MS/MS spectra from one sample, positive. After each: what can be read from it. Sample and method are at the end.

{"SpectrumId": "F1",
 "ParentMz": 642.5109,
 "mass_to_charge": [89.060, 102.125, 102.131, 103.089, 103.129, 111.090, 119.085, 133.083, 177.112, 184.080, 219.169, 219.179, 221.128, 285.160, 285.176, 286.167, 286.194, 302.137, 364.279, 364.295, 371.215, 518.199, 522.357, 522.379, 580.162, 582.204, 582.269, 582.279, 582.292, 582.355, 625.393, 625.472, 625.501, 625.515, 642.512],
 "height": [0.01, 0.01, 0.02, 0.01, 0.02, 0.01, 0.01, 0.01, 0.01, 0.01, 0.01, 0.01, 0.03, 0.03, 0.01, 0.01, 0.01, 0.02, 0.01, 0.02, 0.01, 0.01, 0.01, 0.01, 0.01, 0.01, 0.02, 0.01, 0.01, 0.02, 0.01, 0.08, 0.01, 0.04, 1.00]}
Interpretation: Low-mass fragments fit 119.085 C9H11+, 89.060 C4H9O2+. It comes off at 175 s.

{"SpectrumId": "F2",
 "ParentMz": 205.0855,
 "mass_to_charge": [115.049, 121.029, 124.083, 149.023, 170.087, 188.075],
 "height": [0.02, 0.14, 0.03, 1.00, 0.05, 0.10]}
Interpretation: Losses from the precursor: C4H8 to 149.023. Likely Monobutyl phthalate, CCCCOC(=O)c1ccccc1C(=O)O or a close isomer (C12H14O4, [M+H-H2O]+). Likely class: Benzene and substituted derivatives. It comes off at 176 s.
Structure candidates for C12H14O4 [M+H-H2O]+, most likely first: 38% Monobutyl phthalate, CCCCOC(=O)c1ccccc1C(=O)O; 62% other

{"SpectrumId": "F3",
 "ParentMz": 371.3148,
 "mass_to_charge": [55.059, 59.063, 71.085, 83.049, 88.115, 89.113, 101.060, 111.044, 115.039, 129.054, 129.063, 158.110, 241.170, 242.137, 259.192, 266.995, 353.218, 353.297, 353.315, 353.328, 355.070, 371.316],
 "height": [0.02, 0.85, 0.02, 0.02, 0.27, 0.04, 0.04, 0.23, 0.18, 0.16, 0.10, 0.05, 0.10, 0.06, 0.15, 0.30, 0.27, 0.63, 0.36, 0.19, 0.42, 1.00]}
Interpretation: Composition C22H43O4+; not identified further. A better scan would help confirm this. It comes off at 176 s.

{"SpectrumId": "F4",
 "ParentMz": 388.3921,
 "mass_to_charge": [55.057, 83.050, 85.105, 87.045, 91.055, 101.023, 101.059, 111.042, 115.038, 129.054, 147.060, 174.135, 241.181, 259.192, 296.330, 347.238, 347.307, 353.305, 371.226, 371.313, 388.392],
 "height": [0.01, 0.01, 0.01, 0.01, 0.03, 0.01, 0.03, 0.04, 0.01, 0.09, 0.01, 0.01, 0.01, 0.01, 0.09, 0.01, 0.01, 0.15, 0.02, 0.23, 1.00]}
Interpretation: Composition C27H50N+; not identified further. It comes off at 178 s.

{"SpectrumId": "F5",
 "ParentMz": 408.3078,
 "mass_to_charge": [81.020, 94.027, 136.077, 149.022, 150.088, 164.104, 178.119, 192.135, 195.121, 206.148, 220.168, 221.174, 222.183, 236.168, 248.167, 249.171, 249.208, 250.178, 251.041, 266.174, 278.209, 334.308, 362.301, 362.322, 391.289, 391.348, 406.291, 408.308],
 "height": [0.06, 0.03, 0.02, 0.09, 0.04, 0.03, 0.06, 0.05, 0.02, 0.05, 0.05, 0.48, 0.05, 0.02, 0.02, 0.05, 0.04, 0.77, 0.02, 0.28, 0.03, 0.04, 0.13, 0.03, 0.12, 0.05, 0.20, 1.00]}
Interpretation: Tentative composition C24H42NO4+. A better scan would help confirm this. It comes off at 179 s.

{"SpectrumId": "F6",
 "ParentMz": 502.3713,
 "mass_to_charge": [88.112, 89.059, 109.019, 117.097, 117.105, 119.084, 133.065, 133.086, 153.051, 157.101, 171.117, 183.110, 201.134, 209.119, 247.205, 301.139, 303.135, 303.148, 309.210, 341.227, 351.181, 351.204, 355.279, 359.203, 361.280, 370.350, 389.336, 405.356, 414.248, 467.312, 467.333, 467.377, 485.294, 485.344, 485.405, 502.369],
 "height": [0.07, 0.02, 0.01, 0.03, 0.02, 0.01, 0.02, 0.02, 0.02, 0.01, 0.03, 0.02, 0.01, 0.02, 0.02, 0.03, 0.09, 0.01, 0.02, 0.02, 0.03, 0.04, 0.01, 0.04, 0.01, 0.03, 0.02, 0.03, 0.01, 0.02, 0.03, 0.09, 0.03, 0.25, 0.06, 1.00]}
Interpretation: Losses from the precursor: NH3 to 485.344, H2O + NH3 to 467.333. Low-mass fragments fit 171.117 C13H15+, 157.101 C12H13+, 89.059 C4H9O2+, 88.112 C5H14N+. It comes off at 180 s.

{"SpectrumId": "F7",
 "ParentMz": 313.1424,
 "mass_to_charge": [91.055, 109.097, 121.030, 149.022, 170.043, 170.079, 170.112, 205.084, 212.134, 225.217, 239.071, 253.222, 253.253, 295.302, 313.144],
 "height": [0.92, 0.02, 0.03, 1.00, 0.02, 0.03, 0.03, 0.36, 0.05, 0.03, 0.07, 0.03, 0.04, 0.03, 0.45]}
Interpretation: [M+H]+ of C19H20O4; a weak lead is Benzyl butyl phthalate, CCCCOC(=O)c1ccccc1C(=O)OCc1ccccc1 or something close to it. This spectrum alone may not be enough to confirm it. It comes off at 181 s.
Structure candidates for C19H20O4 [M+H]+, most likely first: 53% Benzyl butyl phthalate, CCCCOC(=O)c1ccccc1C(=O)OCc1ccccc1; 47% other

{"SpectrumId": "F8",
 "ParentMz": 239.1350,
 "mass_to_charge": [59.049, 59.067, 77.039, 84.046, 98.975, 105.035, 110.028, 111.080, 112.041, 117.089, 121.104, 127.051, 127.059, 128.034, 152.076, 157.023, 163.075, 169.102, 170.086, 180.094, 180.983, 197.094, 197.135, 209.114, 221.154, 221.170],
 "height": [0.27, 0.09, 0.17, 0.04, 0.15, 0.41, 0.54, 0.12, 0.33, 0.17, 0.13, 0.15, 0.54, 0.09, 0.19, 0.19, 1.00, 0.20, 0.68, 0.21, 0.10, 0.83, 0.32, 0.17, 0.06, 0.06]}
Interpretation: Low-mass fragments fit 59.049 C3H7O+. It comes off at 183 s.

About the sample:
Organism or sample type: Homo sapiens
Dose: 200 uM
Material: cells
Time: 24 hours
Genotype: empty vector
Treatment: BSA-oleic acid
Strain: HuH-7_Lok
Method: positive mode QTOF
Medium: delipidated serum DMEM
Project: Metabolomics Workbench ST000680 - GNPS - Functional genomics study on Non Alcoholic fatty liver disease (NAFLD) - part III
